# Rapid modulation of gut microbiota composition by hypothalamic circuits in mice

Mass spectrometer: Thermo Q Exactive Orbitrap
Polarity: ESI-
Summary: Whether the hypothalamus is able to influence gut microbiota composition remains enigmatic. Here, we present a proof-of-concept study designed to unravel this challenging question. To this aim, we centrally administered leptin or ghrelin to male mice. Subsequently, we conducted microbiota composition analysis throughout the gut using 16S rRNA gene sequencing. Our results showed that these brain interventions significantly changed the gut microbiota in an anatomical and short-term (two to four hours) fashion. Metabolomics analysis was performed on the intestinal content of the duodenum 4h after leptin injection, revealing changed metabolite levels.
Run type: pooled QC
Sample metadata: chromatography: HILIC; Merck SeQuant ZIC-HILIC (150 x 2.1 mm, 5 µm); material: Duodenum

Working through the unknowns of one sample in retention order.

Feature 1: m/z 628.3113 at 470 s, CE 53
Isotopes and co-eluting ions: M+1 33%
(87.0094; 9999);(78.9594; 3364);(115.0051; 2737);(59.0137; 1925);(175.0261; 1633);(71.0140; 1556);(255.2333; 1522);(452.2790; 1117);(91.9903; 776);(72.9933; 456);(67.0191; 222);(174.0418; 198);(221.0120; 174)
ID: Neutral losses: C6H8O6 to 452.2790. Fragments with one fitting formula: 71.0140 C3H3O2-, 59.0137 C2H3O2-.

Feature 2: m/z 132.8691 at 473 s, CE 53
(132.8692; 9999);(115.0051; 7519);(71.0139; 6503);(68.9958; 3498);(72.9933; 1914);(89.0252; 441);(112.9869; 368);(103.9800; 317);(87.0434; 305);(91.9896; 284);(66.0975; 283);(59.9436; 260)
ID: Unassigned. The spectrum may be mixed.

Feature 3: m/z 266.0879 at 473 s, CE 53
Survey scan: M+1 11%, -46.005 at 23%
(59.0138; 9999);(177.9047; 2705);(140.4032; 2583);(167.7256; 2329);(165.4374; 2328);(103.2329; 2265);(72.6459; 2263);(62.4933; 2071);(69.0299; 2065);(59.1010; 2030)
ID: Composition C9H16NO8-; not identified further. Much of the strong signal is not assigned to this ion.

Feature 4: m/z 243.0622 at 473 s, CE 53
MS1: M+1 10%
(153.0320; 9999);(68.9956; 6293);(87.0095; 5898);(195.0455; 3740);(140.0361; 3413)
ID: Composition C9H11N2O6-; not identified further.

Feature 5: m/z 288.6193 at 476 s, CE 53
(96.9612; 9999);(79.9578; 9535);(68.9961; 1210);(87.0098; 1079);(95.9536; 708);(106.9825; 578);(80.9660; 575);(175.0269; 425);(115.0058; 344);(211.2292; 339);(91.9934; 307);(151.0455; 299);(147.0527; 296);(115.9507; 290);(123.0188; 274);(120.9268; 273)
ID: Likely multiply charged ion. This ion alone may not settle the call. (p = 0.90) The spectrum may be mixed.

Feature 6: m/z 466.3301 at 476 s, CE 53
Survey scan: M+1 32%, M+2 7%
(78.9594; 9999) <O3P->;(466.3316; 972) <C23H49NO6P- (precursor)>;(140.0132; 409);(405.2793; 236);(234.0686; 156);(352.2138; 148);(59.9045; 119)
ID: A weak lead: LPE O-18:0, C23H50NO6P, [M-H]-. (p = 0.66)

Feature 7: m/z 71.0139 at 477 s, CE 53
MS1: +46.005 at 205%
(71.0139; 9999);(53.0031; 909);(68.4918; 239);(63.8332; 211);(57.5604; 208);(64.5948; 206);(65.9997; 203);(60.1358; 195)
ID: Best ion formula, uncertain: C3H3O2-. This scan alone may not settle the call.

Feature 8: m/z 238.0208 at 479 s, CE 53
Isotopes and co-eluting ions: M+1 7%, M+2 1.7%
(87.0095; 9999) <C3H3O3- loss of C3H5NO6>;(61.9883; 8354);(175.0257; 3840);(115.0052; 3203);(59.0138; 1990) <C2H3O2- loss of C4H5NO7>;(71.0140; 1848) <C3H3O2- loss of C3H5NO7>;(72.9933; 495) <C2HO3- loss of C4H7NO6>;(91.9895; 238);(67.0191; 198);(143.9094; 169);(197.9616; 168);(149.9251; 160);(55.0189; 151);(54.0164; 122)
ID: Best ion formula, uncertain: C6H8NO9-. (p = 0.51)

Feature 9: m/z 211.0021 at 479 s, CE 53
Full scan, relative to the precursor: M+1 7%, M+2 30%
(87.0094; 9999) <C3H3O3- loss of C3H5ClO3>;(175.0260; 4497);(115.0051; 2964);(59.0138; 2049) <C2H3O2- loss of C4H5ClO4>;(71.0141; 1267) <C3H3O2- loss of C3H5ClO4>;(72.9934; 485) <C2HO3- loss of C4H7ClO3>;(91.9894; 475);(68.9958; 426);(67.0191; 381);(69.9270; 223)
ID: Best ion formula, uncertain: C6H8ClO6-. (p = 0.65).
Possible structures for C6H8O6 [M+Cl]- (probability): Ascorbic acid, O=C1OC(C(O)CO)C(O)=C1O: 38%; something else: 62%

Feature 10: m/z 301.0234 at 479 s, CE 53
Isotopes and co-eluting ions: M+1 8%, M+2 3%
(80.9656; 9999) <HO3S->;(124.9928; 346);(87.0093; 181);(79.9578; 159)
ID: Ion C8H13O10S-, likely [M-H]- of C8H14O10S; structure open. (p = 0.74)

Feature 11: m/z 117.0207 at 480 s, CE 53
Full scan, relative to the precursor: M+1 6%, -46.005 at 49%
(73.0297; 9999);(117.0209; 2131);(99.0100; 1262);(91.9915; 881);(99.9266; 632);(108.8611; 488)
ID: Composition C5HN4-; not identified further. This ion alone may not settle the call.

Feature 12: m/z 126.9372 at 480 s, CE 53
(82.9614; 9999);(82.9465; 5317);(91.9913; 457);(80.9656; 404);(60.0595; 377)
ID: Likely inorganic or metal-containing ion. (p = 0.80)

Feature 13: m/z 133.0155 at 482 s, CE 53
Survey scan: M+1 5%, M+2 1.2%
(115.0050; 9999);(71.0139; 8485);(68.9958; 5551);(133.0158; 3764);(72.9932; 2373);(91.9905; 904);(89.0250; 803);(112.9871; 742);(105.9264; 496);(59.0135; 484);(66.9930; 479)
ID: Best ion formula, uncertain: C5HN4O-. This scan alone may not settle the call.

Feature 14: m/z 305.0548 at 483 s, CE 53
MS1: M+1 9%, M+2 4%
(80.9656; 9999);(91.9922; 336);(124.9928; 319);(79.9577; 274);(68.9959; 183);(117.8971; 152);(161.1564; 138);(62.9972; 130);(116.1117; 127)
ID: Tentative formulas, best first: C8H17O10S- (55% of fragment height).

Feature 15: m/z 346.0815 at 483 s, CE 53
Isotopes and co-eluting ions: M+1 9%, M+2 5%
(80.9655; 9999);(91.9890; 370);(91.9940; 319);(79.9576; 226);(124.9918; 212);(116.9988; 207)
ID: Tentative formulas, best first: C10H20NO10S- (81% of fragment height).
